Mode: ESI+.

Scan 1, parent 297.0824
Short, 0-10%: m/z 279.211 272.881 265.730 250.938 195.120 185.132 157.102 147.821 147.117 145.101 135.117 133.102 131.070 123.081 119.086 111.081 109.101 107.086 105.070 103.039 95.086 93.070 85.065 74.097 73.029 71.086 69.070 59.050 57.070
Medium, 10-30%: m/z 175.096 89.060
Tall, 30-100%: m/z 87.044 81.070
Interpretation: Small ions: 105.070 C8H9+, 103.039 C4H7O3+, 95.086 C7H11+, 93.070 C7H9+, 89.060 C4H9O2+, 87.044 C4H7O2+, 81.070 C6H9+, 73.029 C3H5O2+, 69.070 C5H9+, 59.050 C3H7O+, 57.070 C4H9+. RT 3 s.

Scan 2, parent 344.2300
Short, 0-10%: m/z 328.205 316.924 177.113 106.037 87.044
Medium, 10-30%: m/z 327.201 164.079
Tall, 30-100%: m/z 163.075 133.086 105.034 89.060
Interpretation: Likely heptaethylene glycol, OCCOCCOCCOCCOCCOCCOCCO (C14H30O8, [M+NH4]+). Likely class: Organooxygen compounds. RT 6 s.
Ranked candidates for C14H30O8 [M+NH4]+: heptaethylene glycol, OCCOCCOCCOCCOCCOCCOCCO: 0.89; not listed: 0.11
Peaks: 89.060 C4H9O2+ (*CCOCCO); 105.034 C7H5O+; 133.086 C6H13O3+ (*CCOCCOCCO); 163.075 C10H11O2+ (loss of C4H23NO6); 177.113 C8H17O4+ (*CCOCCOCCOCCO); 327.201 C14H31O8+ (loss of NH3)

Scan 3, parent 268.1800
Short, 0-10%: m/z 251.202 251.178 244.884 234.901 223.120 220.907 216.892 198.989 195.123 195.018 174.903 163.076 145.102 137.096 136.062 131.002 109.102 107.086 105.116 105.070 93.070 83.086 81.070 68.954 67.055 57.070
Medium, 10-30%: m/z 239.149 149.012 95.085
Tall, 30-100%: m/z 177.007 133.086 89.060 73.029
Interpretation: Small ions: 145.102 C11H13+, 109.102 C8H13+, 107.086 C8H11+, 105.070 C8H9+, 95.085 C7H11+, 89.060 C4H9O2+, 83.086 C6H11+, 81.070 C6H9+. Commonly read as 89.060 (polyethylene glycol unit), though other structures fit. RT 8 s.

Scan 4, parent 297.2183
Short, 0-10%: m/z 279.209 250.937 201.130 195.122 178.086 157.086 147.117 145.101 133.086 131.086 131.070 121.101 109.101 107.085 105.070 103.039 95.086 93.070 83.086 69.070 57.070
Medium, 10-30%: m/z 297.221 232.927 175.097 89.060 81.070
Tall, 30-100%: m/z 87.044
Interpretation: Small ions: 95.086 C7H11+, 89.060 C4H9O2+, 87.044 C4H7O2+, 81.070 C6H9+. RT 12 s.

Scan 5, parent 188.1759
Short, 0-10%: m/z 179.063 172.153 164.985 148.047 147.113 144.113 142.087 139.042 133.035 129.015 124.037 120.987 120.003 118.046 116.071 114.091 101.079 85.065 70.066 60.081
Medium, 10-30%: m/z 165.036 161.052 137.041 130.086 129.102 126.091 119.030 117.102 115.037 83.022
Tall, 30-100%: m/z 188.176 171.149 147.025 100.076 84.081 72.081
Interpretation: Tentatively N1-Acetylspermidine, CC(=O)NCCCNCCCCN (C9H21N3O, [M+H]+). Likely class: Carboximidic acids and derivatives. RT 16 s.
Ranked candidates for C9H21N3O [M+H]+: N1-Acetylspermidine, CC(=O)NCCCNCCCCN: 0.54; not listed: 0.46
Peaks: 60.081 C3H10N+ (loss of C6H12N2O); 70.066 C4H8N+ (loss of C5H14N2O); 72.081 C4H10N+ (loss of C5H12N2O); 84.081 C5H10N+ (loss of C4H12N2O); 85.065 C5H9O+ (loss of C4H13N3); 100.076 C5H10NO+ (loss of C4H12N2); 114.091 C6H12NO+ (loss of C3H10N2); 117.102 C5H13N2O+ (loss of C4H9N); 129.102 C6H13N2O+ (loss of C3H9N); 144.113 C6H14N3O+ (loss of C3H8); 171.149 C9H19N2O+ (loss of NH3); 188.176 C9H22N3O+ precursor

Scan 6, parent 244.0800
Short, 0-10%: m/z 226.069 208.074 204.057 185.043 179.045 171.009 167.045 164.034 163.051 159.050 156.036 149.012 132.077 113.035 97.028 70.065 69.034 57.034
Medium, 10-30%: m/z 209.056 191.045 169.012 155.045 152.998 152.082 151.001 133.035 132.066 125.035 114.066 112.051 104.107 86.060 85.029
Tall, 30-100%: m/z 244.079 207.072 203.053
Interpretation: C8H15NNaO6+; most likely C8H15NO6 as [M+Na]+. No structure assigned. Likely class: Organooxygen compounds. A better scan would help confirm this. RT 18 s.
Ranked candidates for C8H15NO6 [M+Na]+: N-acetylglucosamine, CC(=O)NC1C(O)OC(CO)C(O)C1O: 0.05; N#CCC(O)C(O)C(O)C(O)C(O)CO (in silico): 0.04; N-Acetyl-D-Mannosamine, CC(=O)NC(C=O)C(O)C(O)C(O)CO: 0.04; 2-ethanimidoyl-6-(hydroxymethyl)oxane-2,3,4,5-tetrol, CC(=N)C1(O)OC(CO)C(O)C(O)C1O: 0.03; not listed: 0.84
Peaks: 57.034 C3H5O+ (loss of C5H10NNaO5); 69.034 C4H5O+ (loss of C4H10NNaO5); 70.065 C4H8N+ (loss of C4H7NaO6); 85.029 C4H5O2+ (loss of C4H10NNaO4); 86.060 C4H8NO+ (loss of C4H7NaO5); 97.028 C5H5O2+ (loss of C3H10NNaO4); 104.107 C5H14NO+ (loss of C3HNaO5); 132.066 C5H10NO3+ (loss of C3H5NaO3); 169.012 C5H6NaO5+ (loss of C3H9NO); 185.043 C6H10NaO5+ (loss of C2H5NO); 203.053 C6H12NaO6+ (loss of C2H3N); 226.069 C8H13NNaO5+ (loss of H2O); 244.079 C8H15NNaO6+ precursor

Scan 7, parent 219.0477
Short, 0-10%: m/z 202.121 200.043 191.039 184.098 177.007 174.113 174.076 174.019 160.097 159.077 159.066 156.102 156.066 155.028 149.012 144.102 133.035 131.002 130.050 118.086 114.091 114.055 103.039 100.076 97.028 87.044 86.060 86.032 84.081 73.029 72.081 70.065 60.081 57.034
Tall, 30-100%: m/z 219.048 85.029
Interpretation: Ion formula probably C6H12NaO7+. RT 19 s.
Ranked candidates for C6H12O7 [M+Na]+: 6-hydroperoxycyclohexane-1,2,3,4,5-pentol, OOC1C(O)C(O)C(O)C(O)C1O: 0.05; 6-(hydroperoxymethyl)oxane-2,3,4,5-tetrol, OOCC1OC(O)C(O)C(O)C1O: 0.05; 1-(dioxiran-3-yl)pentane-1,2,3,4,5-pentol, OCC(O)C(O)C(O)C(O)C1OO1: 0.05; 2-hydroperoxy-6-(hydroxymethyl)oxane-3,4,5-triol, OCC1OC(OO)C(O)C(O)C1O: 0.03; not listed: 0.82
Peaks: 85.029 C4H5O2+ (loss of C2H7NaO5); 87.044 C4H7O2+ (loss of C2H5NaO5); 219.048 C6H12NaO7+ precursor

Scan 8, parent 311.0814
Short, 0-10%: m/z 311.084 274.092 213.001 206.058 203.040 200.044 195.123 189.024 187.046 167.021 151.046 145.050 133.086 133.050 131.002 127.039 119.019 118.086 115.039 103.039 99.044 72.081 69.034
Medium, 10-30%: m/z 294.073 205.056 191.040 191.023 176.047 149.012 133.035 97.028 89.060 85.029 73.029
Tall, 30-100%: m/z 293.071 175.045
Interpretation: Mass differences fit H2O to 293.071. Small ions: 118.086 C5H12NO2+, 89.060 C4H9O2+, 85.029 C4H5O2+, 73.029 C3H5O2+. Commonly read as 89.060 (polyethylene glycol unit), though other structures fit. Formula candidates: C12H15N4O4S+, score 0.36. RT 19 s.

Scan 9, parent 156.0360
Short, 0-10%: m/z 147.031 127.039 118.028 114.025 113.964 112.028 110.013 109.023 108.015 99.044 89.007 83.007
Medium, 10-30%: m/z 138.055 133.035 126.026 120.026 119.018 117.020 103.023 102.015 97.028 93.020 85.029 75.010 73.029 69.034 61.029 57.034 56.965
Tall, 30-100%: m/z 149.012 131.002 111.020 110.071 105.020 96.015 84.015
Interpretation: Mass differences fit CH2O to 126.026, C2H4O2 to 96.015. RT 20 s.

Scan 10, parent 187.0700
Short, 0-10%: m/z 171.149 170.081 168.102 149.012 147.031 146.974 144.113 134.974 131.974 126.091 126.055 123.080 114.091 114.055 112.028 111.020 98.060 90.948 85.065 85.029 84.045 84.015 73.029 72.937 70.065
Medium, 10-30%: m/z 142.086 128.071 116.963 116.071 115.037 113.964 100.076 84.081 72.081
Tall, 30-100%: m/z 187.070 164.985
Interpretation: Small ions: 116.071 C5H10NO2+, 114.055 C5H8NO2+, 85.029 C4H5O2+, 84.081 C5H10N+, 84.045 C4H6NO+, 73.029 C3H5O2+, 72.081 C4H10N+, 70.065 C4H8N+. Commonly read as 84.081 (lysine or pipecolate immonium), though other structures fit. RT 20 s.

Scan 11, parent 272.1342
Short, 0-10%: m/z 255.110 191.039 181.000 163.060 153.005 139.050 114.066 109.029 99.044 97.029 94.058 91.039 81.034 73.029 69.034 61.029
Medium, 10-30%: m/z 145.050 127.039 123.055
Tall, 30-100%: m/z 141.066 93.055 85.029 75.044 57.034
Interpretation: Small ions: 93.055 C3H9O3+, 75.044 C3H7O2+, 57.034 C3H5O+. RT 20 s.

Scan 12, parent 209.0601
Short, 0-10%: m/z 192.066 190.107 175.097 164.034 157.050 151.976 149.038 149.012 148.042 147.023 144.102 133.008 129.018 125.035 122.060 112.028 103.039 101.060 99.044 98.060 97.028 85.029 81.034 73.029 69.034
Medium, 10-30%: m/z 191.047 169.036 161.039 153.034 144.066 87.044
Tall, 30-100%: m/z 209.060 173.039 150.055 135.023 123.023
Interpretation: Likely calcium adduct ion: CaC8H13N2O2+. RT 21 s.

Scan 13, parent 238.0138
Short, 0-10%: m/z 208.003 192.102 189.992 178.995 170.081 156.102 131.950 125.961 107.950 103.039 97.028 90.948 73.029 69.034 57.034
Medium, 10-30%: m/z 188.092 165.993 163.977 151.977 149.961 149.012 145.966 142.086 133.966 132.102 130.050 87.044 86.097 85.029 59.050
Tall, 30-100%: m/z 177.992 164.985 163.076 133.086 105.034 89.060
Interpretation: Likely iron adduct ion: FeC6H14O6+. RT 22 s.

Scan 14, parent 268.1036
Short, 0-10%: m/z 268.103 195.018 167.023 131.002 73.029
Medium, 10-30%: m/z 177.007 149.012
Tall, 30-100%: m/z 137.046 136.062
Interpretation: Tentatively Adenosine, Nc1ncnc2c1ncn2C1OC(CO)C(O)C1O (C10H13N5O4, [M+H]+). Likely class: Purine nucleosides. RT 23 s.
Ranked candidates for C10H13N5O4 [M+H]+: Adenosine, Nc1ncnc2c1ncn2C1OC(CO)C(O)C1O: 0.66; not listed: 0.34
Peaks: 136.062 C5H6N5+ (loss of C5H8O4); 137.046 C5H5N4O+ (loss of C5H9NO3); 268.103 C10H14N5O4+ precursor

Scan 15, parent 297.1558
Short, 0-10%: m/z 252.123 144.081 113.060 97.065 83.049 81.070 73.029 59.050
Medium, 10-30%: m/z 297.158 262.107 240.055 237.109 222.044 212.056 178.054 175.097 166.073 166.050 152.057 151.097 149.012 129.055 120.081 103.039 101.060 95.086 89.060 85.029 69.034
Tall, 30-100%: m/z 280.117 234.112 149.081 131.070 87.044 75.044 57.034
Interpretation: Mass differences fit C6H10O4 to 151.097. Small ions: 120.081 C8H10N+, 103.039 C4H7O3+, 95.086 C7H11+, 89.060 C4H9O2+, 87.044 C4H7O2+, 85.029 C4H5O2+, 81.070 C6H9+, 75.044 C3H7O2+, 73.029 C3H5O2+, 59.050 C3H7O+, 57.034 C3H5O+. Commonly read as 89.060 (polyethylene glycol unit), though other structures fit. Formula candidates: C13H21N4O4+, score 0.12. RT 33 s.

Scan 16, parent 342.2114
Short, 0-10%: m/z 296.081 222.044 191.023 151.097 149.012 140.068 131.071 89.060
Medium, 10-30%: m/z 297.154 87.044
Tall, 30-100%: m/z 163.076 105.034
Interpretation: Ion formula probably C14H32NO8+. RT 33 s.
Peaks: 87.044 C4H7O2+; 89.060 C4H9O2+; 105.034 C7H5O+; 131.071 C6H11O3+; 151.097 C6H15O4+ (loss of C8H17NO4); 163.076 C10H11O2+ (loss of C4H21NO6); 297.154 C12H25O8+ (loss of C2H7N)

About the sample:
Sample origin: Homo sapiens
Mass spectrometer: Q Exactive
Sample metadata: method: C18 reverse phase, positive ESI, Q Exactive; material: feces; time: day 4; extract: ethanol-water (9:1)
Tags: SEED, untargeted metabolomics, fecal
